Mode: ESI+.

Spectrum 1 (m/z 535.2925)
{113.101 7.5% | 119.088 7.5% "C6H15S+" | 121.101 7.1% "C9H13+" | 135.113 11.4% | 145.097 9.5% | 147.117 7.8% "C11H15+" | 157.100 14.8% "C12H13+" | 159.118 13.1% "C12H15+" | 169.095 6.8% | 171.119 11.7% "C10H19S+" | 173.134 12.5% | 185.131 12.6% "C14H17+" | 189.157 7.6% | 197.134 9.3% "C12H21S+" | 199.148 7.7% "C15H19+" | 209.131 8.3% "C16H17+" | 211.149 14.1% | 213.164 11.6% "C16H21+" | 225.164 12.4% "C17H21+" | 239.182 8.8% "C15H27S+" | 251.182 25.6% "C16H27S+" | 252.187 7.1% | 253.194 10.4% "C19H25+" | 265.197 8.3% | 269.190 15.3% "C19H25O+" | 270.204 6.9% | 297.218 8.0% | 329.246 9.8% | 347.279 12.0% "C19H39O5+" | 365.285 40.4% "C23H41OS+" | 366.287 19.5% | 383.219 12.3% "C24H31O4+" | 383.294 100.0% | 384.298 29.1% | 401.306 52.9% "C23H45O3S+" | 402.312 17.0%}
Annotation: C26H47O9S+; most likely C26H46O9S as [M+H]+. No structure assigned. (p = 0.96). RT = 232 s

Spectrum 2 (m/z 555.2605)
{105.044 6.8% | 107.072 4.8% | 143.043 4.2% | 147.082 4.4% "C7H15OS+" | 159.115 5.0% | 184.077 13.5% | 185.067 5.5% | 205.126 4.3% "C10H21O2S+" | 215.186 4.2% | 241.132 5.7% | 253.150 4.5% | 255.129 4.3% | 276.963 4.7% | 281.063 4.6% | 289.138 4.5% | 295.095 5.3% | 319.254 4.4% | 383.289 5.6% "C24H40NaO2+" | 400.291 4.3% | 401.301 6.1% "C24H42NaO3+" | 439.263 5.1% "C22H40NaO7+" | 457.284 29.1% | 458.294 16.4% | 459.308 29.4% "C26H44NaO5+ loss of O4S" | 466.136 7.1% | 475.193 6.1% "C20H36NaO9S+ loss of C6H8" | 475.299 100.0% "C26H44NaO6+ loss of SO3" | 476.242 7.0% | 476.310 27.0% | 477.240 7.7% | 477.311 24.4% | 478.204 4.5% | 478.271 6.7% | 478.327 6.6% | 534.330 4.8% | 540.216 4.9%}
Annotation: Best ion formula, uncertain: C26H44NaO9S+. Another ion of the same compound would help confirm this. (p = 0.65). RT = 237 s

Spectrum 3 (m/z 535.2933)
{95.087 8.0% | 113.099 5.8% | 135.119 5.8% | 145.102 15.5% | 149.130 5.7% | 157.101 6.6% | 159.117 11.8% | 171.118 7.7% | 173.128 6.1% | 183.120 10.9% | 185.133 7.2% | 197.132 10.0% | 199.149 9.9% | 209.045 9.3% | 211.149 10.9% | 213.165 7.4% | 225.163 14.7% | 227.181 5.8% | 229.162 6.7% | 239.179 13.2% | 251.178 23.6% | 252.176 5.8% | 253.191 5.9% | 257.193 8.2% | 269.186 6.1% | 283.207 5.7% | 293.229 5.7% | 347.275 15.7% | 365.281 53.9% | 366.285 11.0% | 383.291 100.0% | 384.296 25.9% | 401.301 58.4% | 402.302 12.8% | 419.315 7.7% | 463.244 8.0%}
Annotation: C26H47O9S+; most likely C26H46O9S as [M+H]+. No structure assigned. Some main peaks are unassigned, so the spectrum may be mixed. RT = 230 s

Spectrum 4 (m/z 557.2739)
{104.105 2.4% | 184.071 3.0% | 190.118 1.8% | 199.060 1.8% | 199.150 2.1% | 211.156 1.8% | 350.149 1.9% | 365.276 2.2% | 366.286 1.8% | 367.292 1.8% | 383.294 3.9% | 415.323 2.5% | 427.224 2.0% | 441.280 5.6% | 457.293 3.4% | 458.261 1.9% | 458.299 1.7% | 459.142 1.9% | 459.210 3.7% | 459.308 81.4% "C26H44NaO5+ loss of H2O4S" | 460.252 7.4% | 460.311 30.8% | 461.275 3.8% | 461.310 4.3% | 475.245 2.1% | 475.308 7.7% | 476.315 2.7% | 477.204 3.5% | 477.318 100.0% "C26H46NaO6+ loss of SO3" | 478.318 25.5% | 479.318 6.0% | 495.313 8.2% | 496.289 2.0% | 496.339 4.5% | 504.270 1.8% | 555.225 2.8%}
Annotation: Best ion formula, uncertain: C26H46NaO9S+. This scan alone may not settle the call. (p = 0.72). RT = 247 s

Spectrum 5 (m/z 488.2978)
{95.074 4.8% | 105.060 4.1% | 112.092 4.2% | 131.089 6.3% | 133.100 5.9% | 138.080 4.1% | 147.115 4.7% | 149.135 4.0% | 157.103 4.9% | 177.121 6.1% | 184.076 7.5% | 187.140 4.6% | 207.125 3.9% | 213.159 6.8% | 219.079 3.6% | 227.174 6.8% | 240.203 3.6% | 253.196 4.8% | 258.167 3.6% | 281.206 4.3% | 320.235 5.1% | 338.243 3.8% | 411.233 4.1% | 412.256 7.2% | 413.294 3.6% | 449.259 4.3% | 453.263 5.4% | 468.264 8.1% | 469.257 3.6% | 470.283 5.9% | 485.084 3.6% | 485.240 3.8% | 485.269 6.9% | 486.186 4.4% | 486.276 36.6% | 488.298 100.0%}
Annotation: The ion is C26H43NNaO6+. This scan alone may not settle the call. RT = 263 s

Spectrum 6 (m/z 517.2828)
{119.085 12.1% "C9H11+" | 145.101 36.4% "C11H13+" | 147.116 13.4% "C11H15+" | 157.097 12.0% | 159.115 19.8% | 169.104 12.5% "C10H17S+" | 171.120 15.8% "C10H19S+" | 173.137 16.1% "C10H21S+" | 185.132 23.5% "C14H17+" | 187.148 19.7% "C14H19+" | 199.144 22.5% | 201.166 13.7% "C12H25S+" | 209.047 15.3% "C7H13O5S+" | 211.146 22.8% "C16H19+" | 215.143 14.1% "C15H19O+" | 225.162 30.8% "C17H21+" | 227.179 12.2% "C17H23+" | 229.161 28.0% "C13H25OS+" | 239.182 25.6% "C15H27S+" | 241.192 14.8% | 251.177 30.7% "C19H23+" | 253.193 20.4% "C19H25+" | 267.176 13.1% | 269.193 13.0% "C16H29OS+" | 271.209 17.7% "C16H31OS+" | 277.202 14.2% "C14H29O5+" | 283.206 12.3% | 293.224 16.8% | 311.231 20.4% | 365.284 70.8% "C23H41OS+" | 366.283 21.3% | 383.292 100.0% | 384.297 29.8% | 385.306 12.3% | 401.304 73.8% "C23H45O3S+" | 402.310 17.6%}
Annotation: The ion is C26H45O8S+. Class: Steroids and steroid derivatives. (p = 0.94). RT = 249 s

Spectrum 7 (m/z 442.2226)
{104.108 24.2% "C5H14NO+" | 105.117 5.2% | 137.033 5.6% | 182.137 5.2% | 184.072 100.0% | 185.056 6.8% "C5H14O5P+" | 229.097 11.7% "C11H18O3P+" | 233.122 5.2% | 258.112 6.7% | 292.045 5.5% | 381.239 5.5% | 424.212 10.3% "C18H35NO8P+ loss of H2O"}
Annotation: C18H37NO9P+; most likely C18H36NO9P as [M+H]+. No structure assigned. Class: Glycerophospholipids. (p = 0.83). RT = 195 s

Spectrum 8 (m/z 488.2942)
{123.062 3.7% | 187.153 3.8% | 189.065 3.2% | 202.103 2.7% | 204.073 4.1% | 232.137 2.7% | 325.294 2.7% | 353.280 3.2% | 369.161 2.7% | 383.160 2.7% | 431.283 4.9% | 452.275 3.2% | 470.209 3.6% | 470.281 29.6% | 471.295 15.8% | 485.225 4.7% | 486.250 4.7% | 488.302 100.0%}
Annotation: Best ion formula, uncertain: C26H43NNaO6+. This scan alone may not settle the call. RT = 242 s

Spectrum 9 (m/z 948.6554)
{158.083 1.2% | 227.144 1.4% | 319.239 2.1% | 337.251 15.2% "C24H33O+" | 338.257 3.9% | 412.283 93.8% | 413.286 27.7% | 414.290 4.1% | 430.294 79.4% | 431.297 23.5% | 432.300 4.6% | 448.303 45.8% | 449.308 13.3% | 450.306 1.7% | 466.315 94.0% | 467.319 26.5% | 468.319 4.0% | 483.337 3.5% | 486.284 5.8% | 488.297 100.0% | 489.295 2.7% | 504.261 14.0% | 505.268 4.6% | 522.273 2.5% | 931.625 3.6% | 932.631 1.7%}
Annotation: Best ion formula, uncertain: C52H90N3O12+. Another ion of the same compound would help confirm this. (p = 0.79). RT = 277 s

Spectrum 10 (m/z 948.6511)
{319.241 2.6% | 337.252 14.4% "C24H33O+" | 338.250 4.4% | 412.283 97.8% | 413.286 30.3% | 414.289 4.1% | 430.293 97.4% | 431.297 25.2% | 432.300 4.3% | 448.304 50.8% | 449.307 15.7% | 450.314 1.8% | 466.314 100.0% | 467.317 31.4% | 468.323 5.2% | 483.343 3.1% | 488.296 95.6% | 489.302 2.5% | 504.260 11.8% | 505.262 3.9% | 506.277 1.1% | 522.268 2.4% | 931.632 4.1% "C52H87N2O12+ loss of NH3" | 932.637 1.8%}
Annotation: Best ion formula, uncertain: C52H90N3O12+. Another ion of the same compound would help confirm this. (p = 0.82). RT = 273 s

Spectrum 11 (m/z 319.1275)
{136.078 4.9% | 161.071 4.1% "C9H9N2O+" | 167.097 4.6% | 184.116 5.7% | 186.088 6.5% | 196.091 5.5% | 197.071 5.6% "C12H9N2O+" | 198.088 6.2% | 200.111 4.4% | 210.076 4.1% "C10H12NO4+" | 210.116 4.2% | 212.064 4.3% | 212.091 14.0% "C10H14NO4+" | 213.099 19.9% | 214.118 6.5% | 225.053 5.2% "C14H9O3+ loss of C2H10N2O2" | 226.072 29.2% "C10H12NO5+ loss of C6H7N" | 226.105 4.1% "C11H16NO4+ loss of C5H3NO" | 227.075 12.0% | 227.120 11.0% | 228.092 9.8% | 229.095 13.3% "C13H13N2O2+ loss of C3H6O3" | 230.098 4.6% | 240.063 4.5% "C14H10NO3+ loss of C2H9NO2" | 240.089 21.6% | 241.095 100.0% | 242.102 18.6% "C11H16NO5+ loss of C5H3N" | 243.097 6.4% | 254.108 4.3% | 255.112 11.3% "C15H15N2O2+ loss of CH2O2 + H2O" | 256.094 24.0% | 257.076 4.4% | 257.108 8.0% | 258.107 5.1% | 283.107 30.9% "C16H15N2O3+ loss of 2 H2O" | 284.099 8.3%}
Annotation: C16H19N2O5+; most likely C16H18N2O5 as [M+H]+. No structure assigned. (p = 0.89). RT = 200 s.
Ranked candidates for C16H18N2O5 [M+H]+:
  C=CC1=C(C)C(O)(C=C2NC(=O)C(CCC(=O)O)=C2C)NC1=O, p=0.09
  C=CC1=C(C)C(=O)NC1(O)C=C1NC(=O)C(CCC(=O)O)=C1C, p=0.08
  C=CC1=C(C)C(=O)NC1=CC1(O)NC(=O)C(CCC(=O)O)=C1C, p=0.05
  not listed, p=0.78

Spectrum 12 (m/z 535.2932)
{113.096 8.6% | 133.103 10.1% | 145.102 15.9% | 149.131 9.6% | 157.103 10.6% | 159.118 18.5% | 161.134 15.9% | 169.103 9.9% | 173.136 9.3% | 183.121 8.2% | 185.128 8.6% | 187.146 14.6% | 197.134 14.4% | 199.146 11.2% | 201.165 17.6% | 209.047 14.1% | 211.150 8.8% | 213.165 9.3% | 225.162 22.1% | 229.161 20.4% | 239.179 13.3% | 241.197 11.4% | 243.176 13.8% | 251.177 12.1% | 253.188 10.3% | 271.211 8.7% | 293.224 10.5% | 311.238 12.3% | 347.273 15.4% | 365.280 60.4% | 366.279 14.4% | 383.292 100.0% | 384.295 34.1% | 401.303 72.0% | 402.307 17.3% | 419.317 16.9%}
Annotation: C26H47O9S+; most likely C26H46O9S as [M+H]+. No structure assigned. Some main peaks are unassigned, so the spectrum may be mixed. RT = 248 s

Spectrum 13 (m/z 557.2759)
{109.069 2.7% | 137.069 3.0% | 145.094 3.4% | 184.079 8.9% | 231.097 2.8% | 245.175 2.9% | 253.195 3.0% | 292.912 2.7% | 322.042 3.5% | 357.119 2.8% | 363.011 3.4% | 439.278 7.4% | 441.262 3.8% | 441.299 7.4% | 457.287 29.1% | 458.265 5.5% | 458.292 7.2% | 459.183 3.4% | 459.231 4.4% | 459.305 55.1% "C26H44NaO5+ loss of H2O4S" | 460.228 3.6% | 460.306 13.4% | 461.279 3.1% | 475.197 3.0% | 475.299 100.0% "C26H44NaO6+ loss of H2O3S" | 476.309 21.7% | 477.201 3.6% | 477.318 48.2% "C26H46NaO6+ loss of SO3" | 478.244 4.8% | 478.318 18.6% | 478.386 2.8% | 479.333 2.7% | 495.329 6.7% | 520.200 3.6% | 555.271 3.2%}
Annotation: Best ion formula, uncertain: C26H46NaO9S+. (p = 0.74). RT = 235 s

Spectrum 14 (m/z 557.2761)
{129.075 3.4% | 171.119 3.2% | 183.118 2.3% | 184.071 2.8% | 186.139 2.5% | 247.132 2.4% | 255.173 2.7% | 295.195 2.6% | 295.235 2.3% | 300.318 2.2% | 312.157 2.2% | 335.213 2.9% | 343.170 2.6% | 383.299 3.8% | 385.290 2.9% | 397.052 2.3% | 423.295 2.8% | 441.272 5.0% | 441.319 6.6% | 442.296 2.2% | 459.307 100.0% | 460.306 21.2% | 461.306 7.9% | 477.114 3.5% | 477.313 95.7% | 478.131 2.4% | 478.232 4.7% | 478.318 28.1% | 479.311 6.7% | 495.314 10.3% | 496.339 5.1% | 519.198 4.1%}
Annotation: Best ion formula, uncertain: C26H46NaO9S+. This scan alone may not settle the call. RT = 233 s

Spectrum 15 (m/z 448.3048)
{107.085 15.1% "C8H11+" | 119.084 11.4% | 131.087 13.6% "C10H11+" | 133.101 19.7% "C10H13+" | 145.102 19.4% "C11H13+" | 147.118 18.8% "C11H15+" | 157.100 16.6% "C12H13+" | 158.081 38.5% "C7H12NO3+" | 159.119 24.4% | 161.133 12.8% "C12H17+" | 171.119 11.5% | 173.131 17.1% "C13H17+" | 185.135 13.7% | 187.149 15.4% "C14H19+" | 197.130 13.7% | 199.147 52.7% "C15H19+" | 200.150 15.9% | 201.165 13.1% | 209.132 24.6% "C16H17+" | 211.146 19.6% | 213.165 39.7% "C16H21+" | 225.161 15.1% | 227.150 18.6% | 227.178 34.5% "C17H23+" | 229.161 20.1% | 239.177 15.2% "C18H23+" | 241.196 13.7% "C18H25+" | 243.177 17.3% | 295.240 11.4% "C22H31+" | 309.256 14.0% "C23H33+" | 319.242 41.0% "C24H31+" | 337.249 95.2% | 338.253 40.7% | 355.263 28.3% "C24H35O2+ loss of C2H7NO3" | 412.283 100.0% "C26H38NO3+ loss of 2 H2O" | 413.283 20.8%}
Annotation: [M+H-H2O]+ of C26H43NO6; probably glycocholic acid, CC(CCC(=O)NCC(=O)O)C1CCC2C3C(O)CC4CC(O)CCC4(C)C3CC(O)C12C or a near isomer. Class: Steroids and steroid derivatives. (p = 0.73). RT = 241 s

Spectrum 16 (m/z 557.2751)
{109.095 1.5% | 113.098 1.5% | 149.028 1.6% | 152.097 1.7% | 184.078 4.0% | 211.143 1.7% | 223.147 1.6% | 259.108 2.2% | 281.212 1.9% | 328.064 1.7% | 385.311 1.6% | 401.306 2.1% | 415.878 1.7% | 424.288 2.1% | 441.296 9.2% | 442.302 2.2% | 443.296 1.6% | 459.159 2.0% | 459.309 83.0% "C26H44NaO5+ loss of H2O4S" | 460.310 21.9% | 461.312 4.9% | 475.296 2.6% | 476.304 1.8% | 477.154 1.6% | 477.181 2.7% | 477.320 100.0% "C26H46NaO6+ loss of SO3" | 478.218 2.9% | 478.323 25.7% | 479.264 2.1% | 479.324 4.1% | 486.232 1.8% | 495.326 1.9% | 507.045 1.4% | 536.229 1.5% | 537.228 1.5% | 538.214 2.5%}
Annotation: Best ion formula, uncertain: C26H46NaO9S+. This scan alone may not settle the call. (p = 0.72). RT = 231 s

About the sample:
Source given for the study: animalia
Instrument: maXis
Preparation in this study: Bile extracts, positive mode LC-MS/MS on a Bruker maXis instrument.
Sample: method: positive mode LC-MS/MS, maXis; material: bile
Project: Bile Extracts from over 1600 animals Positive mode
Tags: Bile Acids, Animals, Bile Salts
Repository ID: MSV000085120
